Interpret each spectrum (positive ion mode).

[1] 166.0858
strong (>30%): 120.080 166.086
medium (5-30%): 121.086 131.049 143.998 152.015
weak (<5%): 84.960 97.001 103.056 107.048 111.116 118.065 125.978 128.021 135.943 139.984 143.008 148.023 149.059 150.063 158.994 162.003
C9H12NO2+; most likely C9H11NO2 as [M+H]+. No structure assigned. A better scan would help confirm this. Estimated probability 0.89. Eluted at 47 s.
Peak assignments: 120.080 = C8H10N+ (CH2O2 lost); 131.049 = C9H7O+ (H2O + NH3 lost); 166.086 = C9H12NO2+ precursor
Possible structures for C9H11NO2 [M+H]+ (probability): Phenylalanine, NC(Cc1ccccc1)C(=O)O 0.25; 4,5,6,7-tetrahydro-3H-indole-5-carboxylic acid, O=C(O)C1CCC2=C(CC=N2)C1 0.03; something else 0.72

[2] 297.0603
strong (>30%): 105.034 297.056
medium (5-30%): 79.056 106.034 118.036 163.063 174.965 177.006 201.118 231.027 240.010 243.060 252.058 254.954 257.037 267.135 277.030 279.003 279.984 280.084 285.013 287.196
C13H13O8+; most likely C13H12O8 as [M+H]+. No structure assigned. A better scan would help confirm this. Estimated probability 0.72. Eluted at 71 s.
Peak assignments: 105.034 = C7H5O+ (C6H8O7 lost); 231.027 = C12H7O5+ (CH6O3 lost); 297.056 = C13H13O8+ precursor
Possible structures for C13H12O8 [M+H]+ (probability): 2-(2-benzoyloxy-2-oxoethyl)-2-hydroxybutanedioic acid, O=C(O)CC(O)(CC(=O)OC(=O)c1ccccc1)C(=O)O 0.08; 2-benzoyloxypropane-1,2,3-tricarboxylic acid, O=C(O)CC(CC(=O)O)(OC(=O)c1ccccc1)C(=O)O 0.05; something else 0.87

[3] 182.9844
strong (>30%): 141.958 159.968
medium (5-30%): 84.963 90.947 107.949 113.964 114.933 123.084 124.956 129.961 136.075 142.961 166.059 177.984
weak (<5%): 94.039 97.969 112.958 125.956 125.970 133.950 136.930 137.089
Likely inorganic or metal-containing ion. Estimated probability 0.80. Eluted at 23 s.

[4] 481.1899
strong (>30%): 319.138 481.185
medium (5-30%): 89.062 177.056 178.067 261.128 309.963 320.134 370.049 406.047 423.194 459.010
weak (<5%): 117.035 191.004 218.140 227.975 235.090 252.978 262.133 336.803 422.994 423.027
Ion formula probably C18H34NaO13+. Another ion of the same compound would help confirm this. Eluted at 87 s.

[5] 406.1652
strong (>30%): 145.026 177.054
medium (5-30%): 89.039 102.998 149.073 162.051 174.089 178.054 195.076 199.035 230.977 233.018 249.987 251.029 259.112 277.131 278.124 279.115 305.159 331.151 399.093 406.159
Ion formula probably C24H24NO5+. A better scan would help confirm this. Estimated probability 0.80. Eluted at 103 s.
Peak assignments: 89.039 = C7H5+; 145.026 = C9H5O2+; 174.089 = C11H12NO+; 177.054 = C10H9O3+; 259.112 = C19H15O+ (C5H9NO4 lost); 279.115 = C22H15+ (C2H9NO5 lost); 406.159 = C24H24NO5+ precursor

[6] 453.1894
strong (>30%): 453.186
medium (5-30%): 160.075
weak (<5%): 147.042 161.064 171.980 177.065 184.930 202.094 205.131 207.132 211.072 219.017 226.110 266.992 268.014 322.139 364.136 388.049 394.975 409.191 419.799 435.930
C21H29N2O9+; most likely C21H28N2O9 as [M+H]+. No structure assigned. A better scan would help confirm this. Estimated probability 0.88. Eluted at 78 s.
Peak assignments: 160.075 = C10H10NO+; 177.065 = C9H9N2O2+; 205.131 = C12H17N2O+; 207.132 = C8H19N2O4+; 211.072 = C9H11N2O4+; 364.136 = C18H22NO7+ (C3H7NO2 lost); 453.186 = C21H29N2O9+ precursor

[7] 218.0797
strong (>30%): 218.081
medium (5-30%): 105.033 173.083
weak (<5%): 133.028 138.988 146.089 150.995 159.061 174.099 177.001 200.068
Neutral losses: H2O to 200.068. Ranked ion formulas (unconfirmed): C12H12NO3+ 0.92. Top candidate: [M+H]+ of C12H11NO3. If C12H12NO3+: fragments: 200.068 C12H10NO2+, 133.028 C8H5O2+, 105.033 C7H5O+. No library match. Eluted at 91 s.

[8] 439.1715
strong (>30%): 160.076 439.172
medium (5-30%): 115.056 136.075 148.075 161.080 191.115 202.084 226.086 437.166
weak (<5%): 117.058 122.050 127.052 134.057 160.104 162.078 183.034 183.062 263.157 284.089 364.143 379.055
C20H27N2O9+; most likely C20H26N2O9 as [M+H]+. No structure assigned. A better scan would help confirm this. Estimated probability 0.93. Eluted at 75 s.
Peak assignments: 127.052 = C10H7+; 136.075 = C8H10NO+; 148.075 = C9H10NO+; 160.076 = C10H10NO+; 202.084 = C12H12NO2+; 226.086 = C14H12NO2+; 439.172 = C20H27N2O9+ precursor
Possible structures for C20H26N2O9 [M+H]+ (probability): CNCCc1c[nH]c2ccc(OC3OC(COC(=O)CC(=O)O)C(O)C(O)C3O)cc12 (in silico) 0.16; something else 0.84

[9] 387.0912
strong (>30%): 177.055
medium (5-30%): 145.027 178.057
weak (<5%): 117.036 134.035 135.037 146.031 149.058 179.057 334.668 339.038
Tentatively O-Feruloylgalactaric acid, COc1cc(C=CC(=O)OC(C(=O)O)C(O)C(O)C(O)C(=O)O)ccc1O (C16H18O11, [M+H]+). Estimated probability 0.50. Eluted at 91 s.
Peak assignments: 145.027 = C9H5O2+; 177.055 = C10H9O3+
Possible structures for C16H18O11 [M+H]+ (probability): O-Feruloylgalactaric acid, COc1cc(C=CC(=O)OC(C(=O)O)C(O)C(O)C(O)C(=O)O)ccc1O 0.50; something else 0.50

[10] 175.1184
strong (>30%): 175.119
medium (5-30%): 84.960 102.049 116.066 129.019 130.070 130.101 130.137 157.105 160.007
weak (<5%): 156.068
The ion is C6H15N4O2+. A better scan would help confirm this. Eluted at 25 s.

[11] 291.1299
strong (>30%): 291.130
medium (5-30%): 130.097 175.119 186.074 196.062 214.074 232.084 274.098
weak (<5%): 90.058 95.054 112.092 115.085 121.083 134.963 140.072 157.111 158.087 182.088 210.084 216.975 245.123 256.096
Ion formula probably C10H19N4O6+. A better scan would help confirm this. Eluted at 20 s.

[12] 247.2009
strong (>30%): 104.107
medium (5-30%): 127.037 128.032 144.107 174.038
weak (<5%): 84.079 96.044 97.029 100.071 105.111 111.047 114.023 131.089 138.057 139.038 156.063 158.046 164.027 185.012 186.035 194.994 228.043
Ranked ion formulas (unconfirmed): C12H27N2O3+ 0.12. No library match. Eluted at 16 s.

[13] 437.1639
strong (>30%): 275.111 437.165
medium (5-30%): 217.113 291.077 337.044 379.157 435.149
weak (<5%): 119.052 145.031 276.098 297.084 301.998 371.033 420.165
C16H30NaO12+; most likely C16H30O12 as [M+Na]+. No structure assigned. Another ion of the same compound would help confirm this. Estimated probability 0.83. Eluted at 80 s.

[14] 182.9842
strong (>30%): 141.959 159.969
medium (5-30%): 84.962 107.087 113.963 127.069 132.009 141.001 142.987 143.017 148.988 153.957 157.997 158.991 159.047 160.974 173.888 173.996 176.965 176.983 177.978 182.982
Likely inorganic or metal-containing ion. A better scan would help confirm this. Estimated probability 0.78. Eluted at 61 s.

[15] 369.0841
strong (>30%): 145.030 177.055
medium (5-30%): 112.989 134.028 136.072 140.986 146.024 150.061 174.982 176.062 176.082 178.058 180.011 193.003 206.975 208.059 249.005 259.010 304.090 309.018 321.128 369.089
C16H17O10+; most likely C16H16O10 as [M+H]+. No structure assigned. A better scan would help confirm this. Estimated probability 0.71. Eluted at 92 s.
Peak assignments: 177.055 = C10H9O3+ (C6H8O7 lost); 206.975 = C5H3O9+ (C11H14O lost); 259.010 = C9H7O9+ (C7H10O lost)

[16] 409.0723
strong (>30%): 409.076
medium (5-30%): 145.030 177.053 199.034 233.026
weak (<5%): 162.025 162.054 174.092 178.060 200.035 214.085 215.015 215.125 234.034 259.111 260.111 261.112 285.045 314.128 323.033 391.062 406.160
Likely O-Feruloylgalactaric acid, COc1cc(C=CC(=O)OC(C(=O)O)C(O)C(O)C(O)C(=O)O)ccc1O (C16H18O11, [M+Na]+). Class: Organooxygen compounds. Estimated probability 0.80. Eluted at 100 s.
Peak assignments: 177.053 = C10H9O3+ feruloyl acylium; 199.034 = C10H8NaO3+; 215.015 = C6H8NaO7+ (C10H10O4 lost); 233.026 = C6H10NaO8+ (C10H8O3 lost); 285.045 = C8H13O11+ (C8H5Na lost); 323.033 = C12H12NaO9+ (C4H6O2 lost); 391.062 = C16H16NaO10+ (H2O lost); 409.076 = C16H18NaO11+ precursor
Possible structures for C16H18O11 [M+Na]+ (probability): O-Feruloylgalactaric acid, COc1cc(C=CC(=O)OC(C(=O)O)C(O)C(O)C(O)C(=O)O)ccc1O 0.80; something else 0.20

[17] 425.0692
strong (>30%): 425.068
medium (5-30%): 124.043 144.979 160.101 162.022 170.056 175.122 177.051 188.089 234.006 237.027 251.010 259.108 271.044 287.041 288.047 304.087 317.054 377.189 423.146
The ion is C16H18NaO12+. Another ion of the same compound would help confirm this. Eluted at 94 s.

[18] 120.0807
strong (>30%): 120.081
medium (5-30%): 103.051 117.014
Ion formula probably C8H10N+. Possibly formed in the source. Eluted at 45 s.

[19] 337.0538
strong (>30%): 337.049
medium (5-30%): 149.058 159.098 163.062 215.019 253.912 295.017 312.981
The ion is C13H14NaO9+. Another ion of the same compound would help confirm this. Eluted at 69 s.

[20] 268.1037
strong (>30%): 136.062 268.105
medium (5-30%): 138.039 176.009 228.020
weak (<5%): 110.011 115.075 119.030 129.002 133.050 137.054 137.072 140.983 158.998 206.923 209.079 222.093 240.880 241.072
C10H14N5O4+; most likely C10H13N5O4 as [M+H]+. No structure assigned. Estimated probability 0.89. Eluted at 31 s.
Peak assignments: 115.075 = C6H11O2+ (C4H3N5O2 lost); 136.062 = C5H6N5+ (C5H8O4 lost); 268.105 = C10H14N5O4+ precursor
Possible structures for C10H13N5O4 [M+H]+ (probability): Adenosine, Nc1ncnc2c1ncn2C1OC(CO)C(O)C1O 0.17; something else 0.83

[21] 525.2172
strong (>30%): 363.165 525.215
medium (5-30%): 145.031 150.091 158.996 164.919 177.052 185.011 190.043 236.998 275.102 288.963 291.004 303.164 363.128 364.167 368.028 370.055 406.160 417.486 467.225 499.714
Ion formula probably C20H38NaO14+. Another ion of the same compound would help confirm this. Eluted at 95 s.

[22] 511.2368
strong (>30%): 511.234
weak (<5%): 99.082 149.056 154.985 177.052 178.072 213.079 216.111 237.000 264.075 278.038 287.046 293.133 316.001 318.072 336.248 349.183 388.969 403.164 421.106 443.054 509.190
The ion is C20H40NaO13+. Another ion of the same compound would help confirm this. Eluted at 94 s.

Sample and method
Organism or sample type: Citrus sinensis
Mass spectrometer: maXis 4G
Material: leaf
Extract: ethanol (100%)
Data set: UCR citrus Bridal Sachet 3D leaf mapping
